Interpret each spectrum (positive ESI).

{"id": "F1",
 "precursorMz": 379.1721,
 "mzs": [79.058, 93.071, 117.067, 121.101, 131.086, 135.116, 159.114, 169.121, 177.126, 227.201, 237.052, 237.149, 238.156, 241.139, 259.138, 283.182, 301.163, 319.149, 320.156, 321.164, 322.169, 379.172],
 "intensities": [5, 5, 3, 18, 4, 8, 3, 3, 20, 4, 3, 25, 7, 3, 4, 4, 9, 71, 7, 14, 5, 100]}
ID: Best ion formula, uncertain: C18H28NaO7+. This scan alone may not settle the call. RT 3.1 min.

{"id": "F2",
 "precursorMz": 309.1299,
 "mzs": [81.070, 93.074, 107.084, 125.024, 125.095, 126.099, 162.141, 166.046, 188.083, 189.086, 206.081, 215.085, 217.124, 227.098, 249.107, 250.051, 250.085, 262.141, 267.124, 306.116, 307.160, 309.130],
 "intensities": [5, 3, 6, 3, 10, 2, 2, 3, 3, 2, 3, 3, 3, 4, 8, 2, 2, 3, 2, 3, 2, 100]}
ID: Best ion formula, uncertain: C14H22NaO6+. This scan alone may not settle the call. RT 3.1 min.

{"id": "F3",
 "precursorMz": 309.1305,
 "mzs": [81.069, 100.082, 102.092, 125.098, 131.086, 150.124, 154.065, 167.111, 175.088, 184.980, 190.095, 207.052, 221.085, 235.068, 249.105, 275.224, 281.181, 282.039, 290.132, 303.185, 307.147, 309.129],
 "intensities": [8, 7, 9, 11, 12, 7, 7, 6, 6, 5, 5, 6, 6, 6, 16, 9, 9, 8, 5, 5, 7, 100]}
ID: Best ion formula, uncertain: C14H22NaO6+. This scan alone may not settle the call. RT 3.1 min.

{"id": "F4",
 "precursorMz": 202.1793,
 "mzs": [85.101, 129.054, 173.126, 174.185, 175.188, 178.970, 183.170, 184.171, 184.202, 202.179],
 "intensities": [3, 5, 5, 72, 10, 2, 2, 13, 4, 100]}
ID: Mass differences fit CO to 174.185. Likely formula C11H23NO2 ([M+H]+, ion C11H24NO2+). This scan alone may not settle the call. Confidence 0.82. RT 3.1 min.

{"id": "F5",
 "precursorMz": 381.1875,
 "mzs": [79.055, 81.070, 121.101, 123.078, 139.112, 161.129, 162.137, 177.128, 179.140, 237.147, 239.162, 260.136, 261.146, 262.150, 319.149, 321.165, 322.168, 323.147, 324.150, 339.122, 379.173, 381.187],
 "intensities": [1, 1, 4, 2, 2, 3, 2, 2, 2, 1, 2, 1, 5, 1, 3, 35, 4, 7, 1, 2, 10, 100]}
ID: Main product ions: 261.146 C14H22NaO3+, 179.140 C10H20NaO+, 123.078 C6H12NaO+, 121.101 C9H13+. Likely formula C18H30O7 ([M+Na]+, ion C18H30NaO7+). RT 3.1 min.

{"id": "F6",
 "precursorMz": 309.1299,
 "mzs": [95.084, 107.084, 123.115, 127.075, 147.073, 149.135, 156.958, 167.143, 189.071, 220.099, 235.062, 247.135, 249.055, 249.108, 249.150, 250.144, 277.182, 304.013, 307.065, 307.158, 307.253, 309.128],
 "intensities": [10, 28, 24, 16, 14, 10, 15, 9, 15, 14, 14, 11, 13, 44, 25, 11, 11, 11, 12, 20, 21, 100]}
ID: Mass differences fit C2H4O2 to 249.108. Fragments with one fitting formula: 127.075 C7H11O2+. RT 3.2 min.

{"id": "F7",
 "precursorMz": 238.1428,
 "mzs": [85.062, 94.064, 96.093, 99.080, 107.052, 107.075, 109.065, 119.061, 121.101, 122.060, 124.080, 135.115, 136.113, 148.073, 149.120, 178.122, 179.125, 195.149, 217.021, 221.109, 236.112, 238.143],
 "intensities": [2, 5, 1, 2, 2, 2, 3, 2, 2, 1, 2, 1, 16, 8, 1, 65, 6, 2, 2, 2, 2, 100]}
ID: Mass differences fit C2H4O2 to 178.122. Likely formula C13H19NO3 ([M+H]+, ion C13H20NO3+). This scan alone may not settle the call. Confidence 0.83. RT 3.2 min.

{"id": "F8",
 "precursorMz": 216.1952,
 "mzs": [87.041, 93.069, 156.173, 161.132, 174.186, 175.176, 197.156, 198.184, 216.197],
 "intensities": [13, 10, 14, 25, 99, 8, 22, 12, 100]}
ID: Mass differences fit H2O to 198.184, C2H2O to 174.186, C2H4O2 to 156.173. RT 3.2 min.

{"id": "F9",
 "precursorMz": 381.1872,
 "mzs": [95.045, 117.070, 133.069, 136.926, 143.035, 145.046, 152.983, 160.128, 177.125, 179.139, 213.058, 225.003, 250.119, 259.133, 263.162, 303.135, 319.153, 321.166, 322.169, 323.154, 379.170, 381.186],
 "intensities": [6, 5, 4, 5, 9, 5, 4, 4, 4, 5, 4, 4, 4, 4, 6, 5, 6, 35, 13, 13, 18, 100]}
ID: Mass differences fit C2H4O2 to 321.166. Fragments: 321.166 C16H26NaO5+, 263.162 C14H24NaO3+, 145.046 C4H10NaO4+. Best ion formula, uncertain: C18H30NaO7+. RT 3.2 min.

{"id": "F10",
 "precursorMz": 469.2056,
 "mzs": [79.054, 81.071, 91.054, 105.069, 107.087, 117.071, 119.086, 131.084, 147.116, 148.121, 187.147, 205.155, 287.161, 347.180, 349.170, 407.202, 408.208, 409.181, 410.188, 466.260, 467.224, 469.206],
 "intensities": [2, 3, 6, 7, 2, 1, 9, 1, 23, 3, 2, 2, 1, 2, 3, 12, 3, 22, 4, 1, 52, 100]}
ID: Fragments with one fitting formula: 147.116 C11H15+, 119.086 C9H11+, 105.069 C8H9+, 91.054 C7H7+. RT 3.2 min.

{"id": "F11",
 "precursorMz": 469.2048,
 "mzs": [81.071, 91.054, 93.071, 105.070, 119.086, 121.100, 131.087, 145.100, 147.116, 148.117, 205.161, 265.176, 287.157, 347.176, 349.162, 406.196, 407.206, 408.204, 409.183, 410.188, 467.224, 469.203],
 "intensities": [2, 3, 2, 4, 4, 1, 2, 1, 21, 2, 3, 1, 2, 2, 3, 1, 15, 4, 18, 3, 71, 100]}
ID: Mass differences fit C2H4O2 to 409.183. Best ion formula, uncertain: C21H34NaO10+. Another ion of the same compound would help confirm this. RT 3.2 min.

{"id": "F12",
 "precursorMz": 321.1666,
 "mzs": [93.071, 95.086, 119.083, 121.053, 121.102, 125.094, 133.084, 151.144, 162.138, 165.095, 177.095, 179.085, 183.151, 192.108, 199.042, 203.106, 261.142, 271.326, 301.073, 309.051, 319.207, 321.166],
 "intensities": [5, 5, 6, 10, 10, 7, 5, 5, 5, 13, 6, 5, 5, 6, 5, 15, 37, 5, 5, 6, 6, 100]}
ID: Peaks explained: 203.106 C13H15O2+, 179.085 C14H11+, 121.102 C9H13+, 95.086 C7H11+, 93.071 C7H9+. Best ion formula, uncertain: C16H26NaO5+. RT 3.3 min.

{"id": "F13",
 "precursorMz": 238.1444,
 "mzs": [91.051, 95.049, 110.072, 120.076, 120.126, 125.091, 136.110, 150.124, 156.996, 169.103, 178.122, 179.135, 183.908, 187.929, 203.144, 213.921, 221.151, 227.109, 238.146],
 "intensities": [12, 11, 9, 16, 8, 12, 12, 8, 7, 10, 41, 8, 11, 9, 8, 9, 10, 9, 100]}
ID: Mass differences fit C2H4O2 to 178.122. Fragments with one fitting formula: 95.049 C6H7O+. RT 3.3 min.

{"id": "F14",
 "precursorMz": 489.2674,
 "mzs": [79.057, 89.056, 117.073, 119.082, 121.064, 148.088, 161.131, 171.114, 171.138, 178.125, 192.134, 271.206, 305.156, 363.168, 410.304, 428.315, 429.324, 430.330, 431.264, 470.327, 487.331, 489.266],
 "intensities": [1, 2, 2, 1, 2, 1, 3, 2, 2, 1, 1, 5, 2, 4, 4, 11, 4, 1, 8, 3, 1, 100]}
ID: Best ion formula, uncertain: C22H42NaO10+. This scan alone may not settle the call. RT 3.4 min.

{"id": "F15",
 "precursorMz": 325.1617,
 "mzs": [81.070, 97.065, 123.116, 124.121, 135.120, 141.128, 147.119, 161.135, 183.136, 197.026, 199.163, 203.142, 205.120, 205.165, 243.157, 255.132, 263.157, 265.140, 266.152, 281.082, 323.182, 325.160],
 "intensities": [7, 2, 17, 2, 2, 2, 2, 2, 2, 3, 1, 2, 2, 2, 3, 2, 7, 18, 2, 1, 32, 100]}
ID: Mass differences fit C2H4O2 to 265.140. Peaks explained: 265.140 C13H22NaO4+, 123.116 C9H15+. Likely formula C15H26O6 ([M+Na]+, ion C15H26NaO6+). Confidence 0.94. RT 3.4 min.
Candidates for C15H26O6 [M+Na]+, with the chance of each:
2,2-bis(acetyloxymethyl)heptyl acetate, CCCCCC(COC(C)=O)(COC(C)=O)COC(C)=O, p=8%
(3,6-diacetyloxy-2,4-dimethylheptyl) acetate, CC(=O)OCC(C)C(OC(C)=O)C(C)CC(C)OC(C)=O, p=8%
something else, p=84%

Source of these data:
Organism: Homo sapiens
Instrument: maXis
Extract: 90% ethanol-water
Material: feces (swab extract)
Data set: AMG Veg 500 09222016
Keywords: fecal, American Gut, plant eaters
Accession: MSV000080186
